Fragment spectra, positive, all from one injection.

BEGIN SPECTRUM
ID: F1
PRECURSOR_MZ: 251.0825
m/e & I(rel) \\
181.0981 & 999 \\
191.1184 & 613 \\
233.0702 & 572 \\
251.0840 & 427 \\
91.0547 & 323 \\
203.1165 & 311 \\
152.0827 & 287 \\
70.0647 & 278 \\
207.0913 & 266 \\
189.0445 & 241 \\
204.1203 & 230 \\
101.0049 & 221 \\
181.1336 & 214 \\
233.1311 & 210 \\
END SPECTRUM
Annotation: Ion formula C10H16N2NaO2S+; adduct and structure open. This ion alone may not settle the call. Eluted at 439 s.

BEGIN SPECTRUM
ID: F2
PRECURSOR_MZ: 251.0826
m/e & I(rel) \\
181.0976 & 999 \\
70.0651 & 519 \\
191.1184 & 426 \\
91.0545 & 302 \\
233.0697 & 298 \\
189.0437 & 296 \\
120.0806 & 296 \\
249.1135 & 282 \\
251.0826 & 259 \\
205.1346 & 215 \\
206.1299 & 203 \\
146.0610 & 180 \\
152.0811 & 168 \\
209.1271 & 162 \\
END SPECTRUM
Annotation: [M+Na]+ of C10H16N2O2S; a weak lead is cyclo(methionylpropyl), CSCCC1NC(=O)C2CCCN2C1=O or something close to it. This ion alone may not settle the call. (p = 0.55). Eluted at 440 s.

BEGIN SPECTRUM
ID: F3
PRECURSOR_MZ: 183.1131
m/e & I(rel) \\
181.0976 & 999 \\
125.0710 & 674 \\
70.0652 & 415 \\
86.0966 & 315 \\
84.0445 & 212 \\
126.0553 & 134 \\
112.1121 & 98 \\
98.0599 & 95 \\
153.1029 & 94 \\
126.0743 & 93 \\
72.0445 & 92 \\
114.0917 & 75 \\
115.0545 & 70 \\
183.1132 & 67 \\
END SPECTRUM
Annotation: Ion formula probably C9H15N2O2+. The call may need more than this one scan. (p = 0.79). Eluted at 447 s.

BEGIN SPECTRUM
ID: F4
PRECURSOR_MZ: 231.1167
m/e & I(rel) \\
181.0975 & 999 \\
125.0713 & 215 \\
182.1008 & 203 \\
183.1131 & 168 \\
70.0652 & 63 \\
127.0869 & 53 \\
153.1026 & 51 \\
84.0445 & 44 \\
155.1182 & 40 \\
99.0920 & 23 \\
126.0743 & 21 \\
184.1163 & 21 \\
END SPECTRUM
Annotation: Ion formula probably C10H19N2O2S+. The call may need more than this one scan. (p = 0.76). Eluted at 447 s.
Structure candidates for C10H18N2O2S [M+H]+, most likely first: 3-(2-methylsulfanylethyl)-6-propan-2-ylpiperazine-2,5-dione, CSCCC1NC(=O)C(C(C)C)NC1=O 51%; not listed 49%

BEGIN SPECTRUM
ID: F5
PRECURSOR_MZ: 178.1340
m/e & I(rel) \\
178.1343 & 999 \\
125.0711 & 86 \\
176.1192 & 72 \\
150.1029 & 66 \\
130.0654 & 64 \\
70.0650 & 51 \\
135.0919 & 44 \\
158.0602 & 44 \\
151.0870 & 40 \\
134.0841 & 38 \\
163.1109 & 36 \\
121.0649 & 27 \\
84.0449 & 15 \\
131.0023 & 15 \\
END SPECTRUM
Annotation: Ion formula probably C10H16N3+. The call may need more than this one scan. Eluted at 449 s.

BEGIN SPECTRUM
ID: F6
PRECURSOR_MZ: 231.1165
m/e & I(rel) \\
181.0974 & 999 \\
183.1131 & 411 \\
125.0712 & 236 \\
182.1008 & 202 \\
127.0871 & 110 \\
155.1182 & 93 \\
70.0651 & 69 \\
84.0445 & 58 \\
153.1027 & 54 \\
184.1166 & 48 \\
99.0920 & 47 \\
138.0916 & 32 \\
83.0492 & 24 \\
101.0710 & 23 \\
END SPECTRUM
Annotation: Ion formula probably C10H19N2O2S+. The call may need more than this one scan. (p = 0.84). Eluted at 449 s.
Structure candidates for C10H18N2O2S [M+H]+, most likely first: 3-(2-methylsulfanylethyl)-6-propan-2-ylpiperazine-2,5-dione, CSCCC1NC(=O)C(C(C)C)NC1=O 51%; not listed 49%

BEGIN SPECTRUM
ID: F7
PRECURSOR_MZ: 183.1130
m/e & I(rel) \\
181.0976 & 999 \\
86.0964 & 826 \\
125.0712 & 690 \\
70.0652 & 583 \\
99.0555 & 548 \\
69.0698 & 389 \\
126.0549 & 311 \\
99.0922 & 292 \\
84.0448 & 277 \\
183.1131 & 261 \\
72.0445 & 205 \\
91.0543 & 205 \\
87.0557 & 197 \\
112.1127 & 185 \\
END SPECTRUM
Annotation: Ion formula probably C9H15N2O2+. The call may need more than this one scan. (p = 0.76). Eluted at 450 s.

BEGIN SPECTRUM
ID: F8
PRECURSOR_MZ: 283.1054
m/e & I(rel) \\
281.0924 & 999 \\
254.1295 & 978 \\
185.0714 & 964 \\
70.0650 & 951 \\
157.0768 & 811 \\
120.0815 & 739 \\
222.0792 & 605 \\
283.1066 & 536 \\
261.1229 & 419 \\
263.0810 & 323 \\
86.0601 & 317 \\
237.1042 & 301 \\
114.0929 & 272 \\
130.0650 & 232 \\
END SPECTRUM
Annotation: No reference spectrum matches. No formula scored well. Small ions: 157.0768 C10H9N2+, 130.0650 C9H8N+, 120.0815 C8H10N+, 86.0601 C4H8NO+, 70.0650 C4H8N+. Often a marker: 130.0650 (indole methylene), 120.0815 (phenylalanine immonium), 70.0650 (proline immonium); isomers are possible. Eluted at 457 s.

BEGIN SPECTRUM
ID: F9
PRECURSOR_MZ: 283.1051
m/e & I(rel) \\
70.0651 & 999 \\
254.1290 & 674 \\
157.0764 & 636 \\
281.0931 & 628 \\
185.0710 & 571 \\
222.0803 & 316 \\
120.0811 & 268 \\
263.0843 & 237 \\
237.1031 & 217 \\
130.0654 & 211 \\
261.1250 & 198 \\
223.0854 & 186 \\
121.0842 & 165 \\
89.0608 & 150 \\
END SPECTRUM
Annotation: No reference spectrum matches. No formula scored well. Losses from the precursor: C2H4O2 to 223.0854. Small ions: 157.0764 C10H9N2+, 130.0654 C9H8N+, 120.0811 C8H10N+, 70.0651 C4H8N+. Often a marker: 130.0654 (indole methylene), 120.0811 (phenylalanine immonium), 70.0651 (proline immonium); isomers are possible. Eluted at 457 s.

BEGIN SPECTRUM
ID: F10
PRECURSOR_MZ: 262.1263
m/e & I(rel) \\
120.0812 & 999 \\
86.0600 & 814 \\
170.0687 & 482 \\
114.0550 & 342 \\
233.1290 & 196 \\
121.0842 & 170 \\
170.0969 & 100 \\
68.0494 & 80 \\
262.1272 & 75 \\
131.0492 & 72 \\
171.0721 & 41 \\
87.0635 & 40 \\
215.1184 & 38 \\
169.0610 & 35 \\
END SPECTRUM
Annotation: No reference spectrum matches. No formula scored well. Small ions: 170.0969 C12H12N+, 120.0812 C8H10N+, 86.0600 C4H8NO+, 68.0494 C4H6N+. Often a marker: 120.0812 (phenylalanine immonium); isomers are possible. Eluted at 459 s.

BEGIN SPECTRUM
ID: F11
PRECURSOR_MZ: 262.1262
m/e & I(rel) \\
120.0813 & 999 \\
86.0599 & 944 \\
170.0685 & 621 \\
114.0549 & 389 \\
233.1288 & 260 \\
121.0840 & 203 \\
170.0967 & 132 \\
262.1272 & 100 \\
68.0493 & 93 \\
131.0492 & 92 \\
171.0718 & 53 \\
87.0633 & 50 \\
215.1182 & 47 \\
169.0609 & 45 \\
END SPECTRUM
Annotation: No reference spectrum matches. No formula scored well. Small ions: 170.0967 C12H12N+, 120.0813 C8H10N+, 86.0599 C4H8NO+, 68.0493 C4H6N+. Often a marker: 120.0813 (phenylalanine immonium); isomers are possible. Eluted at 464 s.

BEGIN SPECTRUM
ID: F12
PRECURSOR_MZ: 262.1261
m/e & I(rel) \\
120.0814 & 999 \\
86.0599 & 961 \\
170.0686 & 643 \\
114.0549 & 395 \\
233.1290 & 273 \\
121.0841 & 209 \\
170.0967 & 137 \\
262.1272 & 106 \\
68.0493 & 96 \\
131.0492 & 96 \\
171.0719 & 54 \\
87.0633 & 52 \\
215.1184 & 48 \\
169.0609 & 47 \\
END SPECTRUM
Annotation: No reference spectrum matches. No formula scored well. Small ions: 170.0967 C12H12N+, 120.0814 C8H10N+, 86.0599 C4H8NO+, 68.0493 C4H6N+. Often a marker: 120.0814 (phenylalanine immonium); isomers are possible. Eluted at 465 s.

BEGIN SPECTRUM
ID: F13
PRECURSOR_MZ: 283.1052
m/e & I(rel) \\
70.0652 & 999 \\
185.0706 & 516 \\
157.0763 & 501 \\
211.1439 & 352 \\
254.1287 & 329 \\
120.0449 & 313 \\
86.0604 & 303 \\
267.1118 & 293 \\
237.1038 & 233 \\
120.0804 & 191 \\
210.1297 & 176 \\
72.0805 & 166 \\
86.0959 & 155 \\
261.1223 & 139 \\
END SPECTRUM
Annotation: Ion formula probably C14H16N2NaO3+. (p = 0.66). Eluted at 470 s.
Structure candidates for C14H16N2O3 [M+Na]+, most likely first: Phetharbital, CCC1(CC)C(=O)NC(=O)N(c2ccccc2)C1=O 11%; not listed 89%

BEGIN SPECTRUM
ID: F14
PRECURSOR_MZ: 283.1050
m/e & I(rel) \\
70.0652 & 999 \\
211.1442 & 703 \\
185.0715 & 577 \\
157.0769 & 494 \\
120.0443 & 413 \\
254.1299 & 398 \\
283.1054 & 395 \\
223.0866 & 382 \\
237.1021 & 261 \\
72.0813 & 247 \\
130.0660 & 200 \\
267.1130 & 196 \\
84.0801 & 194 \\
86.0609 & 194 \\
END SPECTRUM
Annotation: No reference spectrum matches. No formula scored well. Small ions: 157.0769 C10H9N2+, 130.0660 C9H8N+, 86.0609 C4H8NO+, 72.0813 C4H10N+, 70.0652 C4H8N+. Often a marker: 130.0660 (indole methylene), 70.0652 (proline immonium); isomers are possible. Eluted at 471 s.

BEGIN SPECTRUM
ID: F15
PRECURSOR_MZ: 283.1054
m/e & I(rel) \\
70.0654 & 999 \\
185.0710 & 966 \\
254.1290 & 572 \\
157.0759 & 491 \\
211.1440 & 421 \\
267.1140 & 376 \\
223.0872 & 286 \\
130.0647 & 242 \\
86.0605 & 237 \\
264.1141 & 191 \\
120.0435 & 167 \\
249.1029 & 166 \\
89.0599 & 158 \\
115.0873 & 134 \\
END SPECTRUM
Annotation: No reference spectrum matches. No formula scored well. Small ions: 157.0759 C10H9N2+, 130.0647 C9H8N+, 89.0599 C4H9O2+, 86.0605 C4H8NO+, 70.0654 C4H8N+. Often a marker: 130.0647 (indole methylene), 89.0599 (polyethylene glycol unit), 70.0654 (proline immonium); isomers are possible. Eluted at 473 s.

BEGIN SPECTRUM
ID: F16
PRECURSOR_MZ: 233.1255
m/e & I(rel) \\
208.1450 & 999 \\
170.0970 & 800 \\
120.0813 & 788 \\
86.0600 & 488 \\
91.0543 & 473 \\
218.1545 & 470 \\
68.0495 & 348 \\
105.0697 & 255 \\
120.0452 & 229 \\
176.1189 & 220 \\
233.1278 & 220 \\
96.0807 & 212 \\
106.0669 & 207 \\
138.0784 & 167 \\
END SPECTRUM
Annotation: Main product ions: 170.0970 C12H12N+, 120.0813 C8H10N+, 86.0600 C4H8NO+. Ion formula probably C13H17N2O2+. (p = 0.89). Eluted at 473 s.

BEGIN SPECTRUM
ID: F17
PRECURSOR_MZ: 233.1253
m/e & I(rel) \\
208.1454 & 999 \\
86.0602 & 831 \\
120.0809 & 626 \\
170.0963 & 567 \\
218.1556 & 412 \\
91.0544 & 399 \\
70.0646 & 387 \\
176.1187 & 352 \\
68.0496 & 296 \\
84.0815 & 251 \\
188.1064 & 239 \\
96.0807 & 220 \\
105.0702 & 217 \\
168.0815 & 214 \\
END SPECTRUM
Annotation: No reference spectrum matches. No formula scored well. Small ions: 120.0809 C8H10N+, 91.0544 C7H7+, 86.0602 C4H8NO+, 70.0646 C4H8N+, 68.0496 C4H6N+. Often a marker: 120.0809 (phenylalanine immonium), 91.0544 (benzyl or tropylium), 70.0646 (proline immonium); isomers are possible. Eluted at 475 s.

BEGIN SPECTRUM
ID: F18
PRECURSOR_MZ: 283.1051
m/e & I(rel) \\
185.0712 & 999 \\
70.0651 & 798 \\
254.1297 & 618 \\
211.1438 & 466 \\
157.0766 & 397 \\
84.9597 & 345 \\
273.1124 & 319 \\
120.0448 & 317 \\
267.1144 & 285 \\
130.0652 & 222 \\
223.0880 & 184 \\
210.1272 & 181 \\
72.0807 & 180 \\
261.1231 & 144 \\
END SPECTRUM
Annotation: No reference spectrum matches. No formula scored well. Small ions: 157.0766 C10H9N2+, 130.0652 C9H8N+, 72.0807 C4H10N+, 70.0651 C4H8N+. Often a marker: 130.0652 (indole methylene), 70.0651 (proline immonium); isomers are possible. Eluted at 475 s.

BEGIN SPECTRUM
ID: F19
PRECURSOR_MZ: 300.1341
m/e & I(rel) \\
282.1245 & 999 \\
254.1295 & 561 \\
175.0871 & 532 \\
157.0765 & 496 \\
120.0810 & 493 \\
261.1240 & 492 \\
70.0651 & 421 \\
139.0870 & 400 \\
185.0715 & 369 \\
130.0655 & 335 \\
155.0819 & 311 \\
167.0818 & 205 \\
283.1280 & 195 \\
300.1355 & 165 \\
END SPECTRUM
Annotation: Fragment formulas: 282.1245 C16H16N3O2+, 254.1295 C15H16N3O+, 175.0871 C10H11N2O+. [M+H]+ of C16H17N3O3; a weak lead is O=C1C2CC3(O)c4ccccc4NC3N2C(=O)C2CCCN12 or something close to it. (p = 0.50). Eluted at 476 s.
Structure candidates for C16H17N3O3 [M+H]+, most likely first: O=C1C2CC3(O)c4ccccc4NC3N2C(=O)C2CCCN12 42%; not listed 58%

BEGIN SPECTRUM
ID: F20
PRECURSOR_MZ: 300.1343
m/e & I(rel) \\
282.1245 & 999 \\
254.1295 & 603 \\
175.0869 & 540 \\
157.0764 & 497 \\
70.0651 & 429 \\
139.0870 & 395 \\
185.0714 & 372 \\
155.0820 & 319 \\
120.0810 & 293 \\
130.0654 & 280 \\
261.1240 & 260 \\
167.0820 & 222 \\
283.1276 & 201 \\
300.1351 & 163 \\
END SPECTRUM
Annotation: Fragment formulas: 282.1245 C16H16N3O2+, 254.1295 C15H16N3O+. [M+H]+ of C16H17N3O3; a weak lead is O=C1C2CC3(O)c4ccccc4NC3N2C(=O)C2CCCN12 or something close to it. Likely class: Indoles and derivatives. (p = 0.50). Eluted at 478 s.
Structure candidates for C16H17N3O3 [M+H]+, most likely first: O=C1C2CC3(O)c4ccccc4NC3N2C(=O)C2CCCN12 43%; not listed 57%

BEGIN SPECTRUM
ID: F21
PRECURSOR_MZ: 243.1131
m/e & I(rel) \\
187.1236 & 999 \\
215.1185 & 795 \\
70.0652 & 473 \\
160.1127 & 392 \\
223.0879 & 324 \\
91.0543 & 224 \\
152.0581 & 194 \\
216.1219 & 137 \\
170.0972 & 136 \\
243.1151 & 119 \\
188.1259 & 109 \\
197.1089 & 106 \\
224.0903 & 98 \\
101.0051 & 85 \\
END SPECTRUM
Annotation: Assigned ions: 215.1185 C13H15N2O+, 187.1236 C12H15N2+, 70.0652 C4H8N+. C14H15N2O2+; most likely C14H14N2O2 as [M+H]+. No structure assigned. Likely class: Carboxylic acids and derivatives. (p = 0.77). Eluted at 484 s.
Structure candidates, most likely first: O=C1NC(=Cc2ccccc2)C(=O)N2CCCC12 as [M+H]+ 26%; cyclo(-L-Phe-D-6-Hyp), O=C1C(Cc2ccccc2)N=C(O)C2(O)CCCN12 as [M+H-H2O]+ 10%; O=C1NC(C(O)c2ccccc2)C(=O)N2CCCC12 as [M+H-H2O]+ 6%; Penicillatide B, O=C1NC(O)(Cc2ccccc2)C(=O)N2CCCC12 as [M+H-H2O]+ 4%; not listed 54%

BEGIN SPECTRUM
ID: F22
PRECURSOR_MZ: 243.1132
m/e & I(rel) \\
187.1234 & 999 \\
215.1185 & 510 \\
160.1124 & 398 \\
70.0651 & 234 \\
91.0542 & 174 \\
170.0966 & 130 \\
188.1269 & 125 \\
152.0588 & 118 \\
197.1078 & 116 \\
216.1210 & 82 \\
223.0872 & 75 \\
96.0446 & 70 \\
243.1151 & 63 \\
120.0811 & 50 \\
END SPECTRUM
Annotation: Ion formula C14H15N2O2+; adduct and structure open. A better scan would help confirm this. (p = 0.95). Eluted at 486 s.
Structure candidates, most likely first: cyclo(6,7-en-Pro-Phe), O=C1NC(Cc2ccccc2)C(=O)N2CCC=C12 as [M+H]+ 12%; Penicillatide B, O=C1NC(O)(Cc2ccccc2)C(=O)N2CCCC12 as [M+H-H2O]+ 3%; not listed 85%

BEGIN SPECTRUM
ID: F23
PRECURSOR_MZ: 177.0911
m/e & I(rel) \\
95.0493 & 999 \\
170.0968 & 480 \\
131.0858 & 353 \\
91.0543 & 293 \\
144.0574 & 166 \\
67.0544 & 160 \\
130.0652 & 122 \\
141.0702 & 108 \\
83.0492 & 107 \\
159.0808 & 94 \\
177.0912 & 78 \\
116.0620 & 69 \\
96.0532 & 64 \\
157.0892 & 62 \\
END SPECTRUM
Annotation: Fragment formulas: 141.0702 C11H9+, 131.0858 C10H11+, 95.0493 C6H7O+, 91.0543 C7H7+, 83.0492 C5H7O+, 67.0544 C5H7+. C11H13O2+; most likely C11H12O2 as [M+H]+. No structure assigned. (p = 0.83). Eluted at 488 s.

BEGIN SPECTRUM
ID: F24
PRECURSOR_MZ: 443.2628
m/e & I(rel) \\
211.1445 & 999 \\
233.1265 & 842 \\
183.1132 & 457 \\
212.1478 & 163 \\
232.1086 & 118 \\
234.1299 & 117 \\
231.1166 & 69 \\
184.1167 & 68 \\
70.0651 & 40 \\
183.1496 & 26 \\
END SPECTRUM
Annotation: C22H36N4NaO4+; most likely C11H18N2O2 as [2M+Na]+. No structure assigned. This ion alone may not settle the call. (p = 0.78). Eluted at 494 s.

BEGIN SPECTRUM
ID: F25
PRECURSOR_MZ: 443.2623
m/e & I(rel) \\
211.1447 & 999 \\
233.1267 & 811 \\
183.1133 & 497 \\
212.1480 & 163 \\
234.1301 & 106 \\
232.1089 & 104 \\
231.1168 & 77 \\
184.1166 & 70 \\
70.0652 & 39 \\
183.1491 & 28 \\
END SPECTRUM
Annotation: Ion formula probably C22H36N4NaO4+. This ion alone may not settle the call. (p = 0.72). Eluted at 497 s.

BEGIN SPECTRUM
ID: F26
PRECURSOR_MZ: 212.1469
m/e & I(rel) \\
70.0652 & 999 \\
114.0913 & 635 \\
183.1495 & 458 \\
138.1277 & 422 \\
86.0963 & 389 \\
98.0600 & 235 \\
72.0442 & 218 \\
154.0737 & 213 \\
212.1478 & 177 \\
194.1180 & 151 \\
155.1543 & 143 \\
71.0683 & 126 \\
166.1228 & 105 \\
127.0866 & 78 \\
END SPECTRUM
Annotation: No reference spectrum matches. No formula scored well. Small ions: 138.1277 C9H16N+, 86.0963 C5H12N+, 70.0652 C4H8N+. Often a marker: 86.0963 (leucine or isoleucine immonium), 70.0652 (proline immonium); isomers are possible. Eluted at 498 s.

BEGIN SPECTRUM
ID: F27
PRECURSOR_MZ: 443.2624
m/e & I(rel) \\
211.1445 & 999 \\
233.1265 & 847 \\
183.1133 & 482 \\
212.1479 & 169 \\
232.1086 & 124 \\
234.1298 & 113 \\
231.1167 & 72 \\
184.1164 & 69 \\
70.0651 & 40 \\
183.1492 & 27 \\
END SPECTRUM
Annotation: C22H36N4NaO4+; most likely C11H18N2O2 as [2M+Na]+. No structure assigned. This ion alone may not settle the call. (p = 0.73). Eluted at 498 s.

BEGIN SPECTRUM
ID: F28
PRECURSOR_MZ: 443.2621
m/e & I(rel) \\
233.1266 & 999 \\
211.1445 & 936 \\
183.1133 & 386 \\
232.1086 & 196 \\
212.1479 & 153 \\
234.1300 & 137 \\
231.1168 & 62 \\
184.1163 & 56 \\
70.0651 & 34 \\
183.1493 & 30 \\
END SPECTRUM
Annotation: [2M+Na]+ of C11H18N2O2; a weak lead is Cyclo(proline-leucine), CC(C)CC1NC(=O)C2CCCN2C1=O or something close to it. This ion alone may not settle the call. (p = 0.60). Eluted at 501 s.

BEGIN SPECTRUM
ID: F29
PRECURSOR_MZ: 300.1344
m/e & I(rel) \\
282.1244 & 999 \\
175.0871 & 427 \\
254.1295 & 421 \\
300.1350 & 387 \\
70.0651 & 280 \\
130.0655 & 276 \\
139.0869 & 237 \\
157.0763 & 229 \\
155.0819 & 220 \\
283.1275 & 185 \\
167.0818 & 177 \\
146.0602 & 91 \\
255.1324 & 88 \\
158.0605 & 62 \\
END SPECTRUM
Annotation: Main product ions: 282.1244 C16H16N3O2+, 254.1295 C15H16N3O+, 175.0871 C10H11N2O+, 139.0869 C7H11N2O+, 130.0655 C9H8N+, 70.0651 C4H8N+. [M+H]+ of C16H17N3O3; a weak lead is O=C1C2CC3(O)c4ccccc4NC3N2C(=O)C2CCCN12 or something close to it. (p = 0.50). Eluted at 508 s.
Structure candidates for C16H17N3O3 [M+H]+, most likely first: O=C1C2CC3(O)c4ccccc4NC3N2C(=O)C2CCCN12 32%; not listed 68%

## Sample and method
Mass spectrometer: maXis
Preparation in this study: Cultures grown in DMBgly, KsB, MM9 or R4 media; extracts analysed by LC-MS/MS on a maXis qTOF.
Run type: medium control
Medium: KsB
Study: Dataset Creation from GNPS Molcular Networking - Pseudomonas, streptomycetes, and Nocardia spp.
